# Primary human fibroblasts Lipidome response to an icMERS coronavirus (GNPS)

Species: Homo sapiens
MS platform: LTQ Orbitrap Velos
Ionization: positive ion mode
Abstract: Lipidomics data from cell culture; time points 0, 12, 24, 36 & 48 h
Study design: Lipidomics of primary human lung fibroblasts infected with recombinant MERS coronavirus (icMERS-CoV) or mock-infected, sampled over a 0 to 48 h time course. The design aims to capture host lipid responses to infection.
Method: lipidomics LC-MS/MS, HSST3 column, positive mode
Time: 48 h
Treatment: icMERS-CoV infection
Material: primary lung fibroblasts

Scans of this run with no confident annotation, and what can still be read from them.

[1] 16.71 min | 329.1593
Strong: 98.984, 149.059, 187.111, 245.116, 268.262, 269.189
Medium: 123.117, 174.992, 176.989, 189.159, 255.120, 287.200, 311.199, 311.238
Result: By mass alone: 123.117 C9H15+.

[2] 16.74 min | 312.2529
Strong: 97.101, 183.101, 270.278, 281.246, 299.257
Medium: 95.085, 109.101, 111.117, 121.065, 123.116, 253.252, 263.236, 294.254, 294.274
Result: By mass alone: 123.116 C9H15+, 111.117 C8H15+, 109.101 C8H13+, 97.101 C7H13+, 95.085 C7H11+.

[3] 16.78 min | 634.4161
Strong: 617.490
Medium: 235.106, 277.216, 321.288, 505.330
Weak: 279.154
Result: The ion is C32H60NO11+. This scan alone may not settle the call. Some main peaks are unassigned, so the spectrum may be mixed.

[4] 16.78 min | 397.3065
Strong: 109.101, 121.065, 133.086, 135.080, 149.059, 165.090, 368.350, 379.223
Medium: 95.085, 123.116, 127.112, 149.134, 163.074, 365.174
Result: By mass alone: 123.116 C9H15+, 109.101 C8H13+, 95.085 C7H11+. Tentative formulas, best first: C22H41N2O4+ (74% of fragment height).

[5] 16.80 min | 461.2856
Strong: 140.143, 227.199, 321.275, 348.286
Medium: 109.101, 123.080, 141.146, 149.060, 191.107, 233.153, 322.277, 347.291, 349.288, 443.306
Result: By mass alone: 140.143 C9H18N+, 109.101 C8H13+. Tentative formulas, best first: C22H41N2O8+ (81% of fragment height).

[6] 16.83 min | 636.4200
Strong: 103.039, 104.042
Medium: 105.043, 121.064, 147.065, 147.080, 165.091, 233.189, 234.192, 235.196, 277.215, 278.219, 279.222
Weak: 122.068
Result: Likely formula C32H56O11 ([M+NH4]+, ion C32H60NO11+). The selected precursor is its M+2 isotope peak.

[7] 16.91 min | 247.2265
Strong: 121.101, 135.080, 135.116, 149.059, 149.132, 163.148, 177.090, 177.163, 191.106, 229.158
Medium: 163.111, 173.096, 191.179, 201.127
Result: Not annotated.

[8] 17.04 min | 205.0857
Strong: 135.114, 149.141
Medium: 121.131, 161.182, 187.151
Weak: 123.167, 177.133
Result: The ion is C12H13O3+. This scan alone may not settle the call. Some main peaks are unassigned, so the spectrum may be mixed.

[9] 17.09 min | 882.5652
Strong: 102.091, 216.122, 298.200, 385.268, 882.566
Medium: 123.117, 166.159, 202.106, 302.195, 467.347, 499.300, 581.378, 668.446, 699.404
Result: By mass alone: 166.159 C11H20N+, 123.117 C9H15+.

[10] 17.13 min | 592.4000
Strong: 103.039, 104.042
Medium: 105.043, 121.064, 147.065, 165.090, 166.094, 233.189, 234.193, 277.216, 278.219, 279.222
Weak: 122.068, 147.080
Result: Best ion formula, uncertain: C30H56NO10+. The selected precursor is its M+2 isotope peak.

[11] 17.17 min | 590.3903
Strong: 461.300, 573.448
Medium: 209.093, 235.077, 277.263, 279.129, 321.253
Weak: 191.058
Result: The ion is C30H56NO10+. This scan alone may not settle the call. Some main peaks are unassigned, so the spectrum may be mixed.

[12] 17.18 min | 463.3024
Strong: 133.085, 303.181 [C15H27O6+], 375.250, 463.300 [precursor]
Medium: 102.067, 107.085 [C8H11+], 109.101 [C8H13+], 123.080 [C8H11O+], 123.116 [C9H15+], 177.111, 376.257, 403.315, 405.248, 445.364
Result: Likely formula C25H44O6 ([M+Na]+, ion C25H44NaO6+). Another ion of the same compound would help confirm this.

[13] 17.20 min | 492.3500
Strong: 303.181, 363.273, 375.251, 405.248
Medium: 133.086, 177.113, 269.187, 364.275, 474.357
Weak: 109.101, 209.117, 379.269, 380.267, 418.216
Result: Tentative formulas, best first: C25H50NO8+ (75% of fragment height).

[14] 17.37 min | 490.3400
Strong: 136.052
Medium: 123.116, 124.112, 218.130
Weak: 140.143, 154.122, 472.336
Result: By mass alone: 124.112 C8H14N+, 123.116 C9H15+.

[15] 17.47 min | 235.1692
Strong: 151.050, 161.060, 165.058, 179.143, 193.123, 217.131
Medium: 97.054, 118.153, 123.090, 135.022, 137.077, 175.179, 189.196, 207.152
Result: The ion is C15H23O2+. This scan alone may not settle the call. Some main peaks are unassigned, so the spectrum may be mixed.

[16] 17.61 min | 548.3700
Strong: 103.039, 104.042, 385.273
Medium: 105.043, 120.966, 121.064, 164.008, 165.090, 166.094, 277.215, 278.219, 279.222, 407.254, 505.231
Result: Likely formula C28H48O9 ([M+NH4]+, ion C28H52NO9+). The selected precursor is its M+2 isotope peak.

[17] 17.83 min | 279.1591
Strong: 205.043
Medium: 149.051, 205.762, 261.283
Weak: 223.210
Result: The ion is C16H23O4+. This scan alone may not settle the call. Some main peaks are unassigned, so the spectrum may be mixed.

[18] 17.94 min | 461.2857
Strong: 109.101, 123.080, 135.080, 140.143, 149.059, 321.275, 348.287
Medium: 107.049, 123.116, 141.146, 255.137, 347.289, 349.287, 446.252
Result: By mass alone: 140.143 C9H18N+, 109.101 C8H13+.

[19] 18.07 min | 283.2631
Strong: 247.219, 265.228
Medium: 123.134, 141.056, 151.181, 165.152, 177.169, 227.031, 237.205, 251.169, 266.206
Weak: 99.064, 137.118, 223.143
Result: Best ion formula, uncertain: C18H35O2+. Some main peaks are unassigned, so the spectrum may be mixed.

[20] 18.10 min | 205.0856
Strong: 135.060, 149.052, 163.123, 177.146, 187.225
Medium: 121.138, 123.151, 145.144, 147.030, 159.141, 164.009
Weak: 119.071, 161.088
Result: The ion is C12H13O3+. This scan alone may not settle the call. Some main peaks are unassigned, so the spectrum may be mixed.

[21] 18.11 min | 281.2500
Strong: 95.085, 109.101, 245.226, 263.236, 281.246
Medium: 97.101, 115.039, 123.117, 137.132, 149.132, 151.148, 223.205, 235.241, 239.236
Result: Not annotated.

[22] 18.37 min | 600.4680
Strong: 133.086 [C6H13O3+], 177.112 [C8H17O4+]
Medium: 117.091 [C6H13O2+], 140.143, 415.253 [C18H39O10+], 460.411, 461.414, 487.423, 488.425
Weak: 97.101, 131.070, 221.138, 257.247
Result: Likely Polidocanol, CCCCCCCCCCCCOCCOCCOCCOCCOCCOCCOCCOCCOCCO or a close isomer (C30H62O10, [M+NH4]+). Class: Organooxygen compounds.
Ranked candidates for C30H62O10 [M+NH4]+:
- Polidocanol, CCCCCCCCCCCCOCCOCCOCCOCCOCCOCCOCCOCCOCCO 71%
- something else 29%

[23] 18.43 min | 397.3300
Strong: 95.085 [C7H11+], 109.101 [C8H13+], 121.065 [C8H9O+], 123.117 [C9H15+], 133.086, 137.132 [C10H17+], 149.059 [C9H9O2+], 151.148 [C11H19+], 165.090 [C10H13O2+]
Medium: 111.117 [C8H15+], 191.179 [C14H23+], 271.153, 333.314 [C23H41O+ (CH2O2 + H2O lost)], 397.328 [precursor]
Result: Best ion formula, uncertain: C24H45O4+.

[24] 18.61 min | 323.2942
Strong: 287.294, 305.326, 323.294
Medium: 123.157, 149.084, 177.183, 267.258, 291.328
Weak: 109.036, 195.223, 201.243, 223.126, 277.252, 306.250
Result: Best ion formula, uncertain: C21H39O2+. This scan alone may not settle the call. Some main peaks are unassigned, so the spectrum may be mixed.

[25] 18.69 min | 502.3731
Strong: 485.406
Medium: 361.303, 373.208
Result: The ion is C27H52NO7+. This scan alone may not settle the call. Some main peaks are unassigned, so the spectrum may be mixed.

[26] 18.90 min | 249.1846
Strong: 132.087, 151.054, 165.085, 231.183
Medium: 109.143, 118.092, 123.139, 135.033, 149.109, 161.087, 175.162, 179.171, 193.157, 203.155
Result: The ion is C16H25O2+. This scan alone may not settle the call. Some main peaks are unassigned, so the spectrum may be mixed.

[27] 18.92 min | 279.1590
Strong: 149.023 [C8H5O3+]
Medium: 95.085 [C7H11+], 109.101 [C8H13+], 121.101 [C9H13+], 123.117 [C9H15+], 141.127 [C9H17O+], 261.221
Weak: 107.085, 123.080, 127.112 [C8H15O+], 137.132 [C10H17+], 142.130
Result: Likely formula C16H22O4 ([M+H]+, ion C16H23O4+). Class: Benzene and substituted derivatives.
Ranked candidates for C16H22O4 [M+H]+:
- Dibutyl phthalate, CCCCOC(=O)c1ccccc1C(=O)OCCCC 30%
- Diisobutyl phthalate, CC(C)COC(=O)c1ccccc1C(=O)OCC(C)C 7%
- MEHP, CCCCC(CC)COC(=O)c1ccccc1C(=O)O 5%
- something else 58%

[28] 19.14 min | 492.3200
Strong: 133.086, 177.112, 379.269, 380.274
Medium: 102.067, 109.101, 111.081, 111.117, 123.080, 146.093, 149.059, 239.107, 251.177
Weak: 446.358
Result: By mass alone: 111.117 C8H15+, 109.101 C8H13+.

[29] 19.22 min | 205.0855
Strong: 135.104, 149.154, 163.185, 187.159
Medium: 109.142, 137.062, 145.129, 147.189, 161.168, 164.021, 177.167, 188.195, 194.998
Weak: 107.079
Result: The ion is C12H13O3+. This scan alone may not settle the call. Some main peaks are unassigned, so the spectrum may be mixed.
